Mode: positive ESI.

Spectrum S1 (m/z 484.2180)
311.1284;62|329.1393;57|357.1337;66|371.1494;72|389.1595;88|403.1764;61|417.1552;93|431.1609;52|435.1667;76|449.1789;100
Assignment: Likely formula C23H30O10 ([M+NH4]+, ion C23H34NO10+). Retention time: 408 s.
Peak formulas, by exact mass: m/z 435.1667 C22H27O9+; m/z 417.1552 C22H25O8+; m/z 403.1764 C22H27O7+; m/z 389.1595 C21H25O7+; m/z 371.1494 C21H23O6+; m/z 357.1337 C20H21O6+

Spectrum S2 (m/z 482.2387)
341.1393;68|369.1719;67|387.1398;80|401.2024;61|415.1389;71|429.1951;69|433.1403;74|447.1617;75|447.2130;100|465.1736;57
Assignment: Ion formula C24H36NO9+; adduct and structure open. This scan alone may not settle the call. Some main peaks are unassigned, so the spectrum may be mixed. Retention time: 408 s.

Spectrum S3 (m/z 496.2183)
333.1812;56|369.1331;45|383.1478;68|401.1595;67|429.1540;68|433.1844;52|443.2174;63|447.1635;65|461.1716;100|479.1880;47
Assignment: Ion formula C24H34NO10+; adduct and structure open. Retention time: 411 s.

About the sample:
Source given for the study: environmental samples
Instrument: Q Exactive
Preparation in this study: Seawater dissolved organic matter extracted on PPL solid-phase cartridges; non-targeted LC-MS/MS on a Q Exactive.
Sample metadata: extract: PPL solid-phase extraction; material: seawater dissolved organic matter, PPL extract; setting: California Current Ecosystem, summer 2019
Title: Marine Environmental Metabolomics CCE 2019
